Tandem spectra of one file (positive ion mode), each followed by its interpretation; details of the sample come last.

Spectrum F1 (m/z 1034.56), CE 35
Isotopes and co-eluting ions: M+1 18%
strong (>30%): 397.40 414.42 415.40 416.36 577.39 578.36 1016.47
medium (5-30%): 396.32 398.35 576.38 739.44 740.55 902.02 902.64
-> C50H84NO21+; most likely C50H85NO22 as [M+H-H2O]+. No structure assigned. This scan alone may not settle the call. RT = 21.3 min.
Ranked candidates for C50H83NO21 [M+H]+: Tomatine, CC1CCC2(NC1)OC1CC3C4CCC5CC(OC6OC(CO)C(OC7OC(CO)C(O)C(OC8OCC(O)C(O)C8O)C7OC7OC(CO)C(O)C(O)C7O)C(O)C6O)CCC5(C)C4CCC3(C)C1C2C 0.19; something else 0.81

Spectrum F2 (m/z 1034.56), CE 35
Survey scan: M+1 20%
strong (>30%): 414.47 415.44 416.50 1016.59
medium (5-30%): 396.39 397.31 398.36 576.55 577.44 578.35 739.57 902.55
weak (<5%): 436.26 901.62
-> Tentative composition C50H84NO21+. RT = 21.3 min

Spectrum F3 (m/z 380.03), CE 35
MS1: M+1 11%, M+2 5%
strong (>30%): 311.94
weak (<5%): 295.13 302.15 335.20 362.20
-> Reads as inorganic or metal-containing ion. RT = 23.6 min

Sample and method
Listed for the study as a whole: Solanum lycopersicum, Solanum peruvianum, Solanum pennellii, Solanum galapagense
Instrument: LTQ-FT (Thermo Fisher Scientific)
Sample: tissue: fruit; cultivar: LA0716; organism: Solanum pennellii
Dataset: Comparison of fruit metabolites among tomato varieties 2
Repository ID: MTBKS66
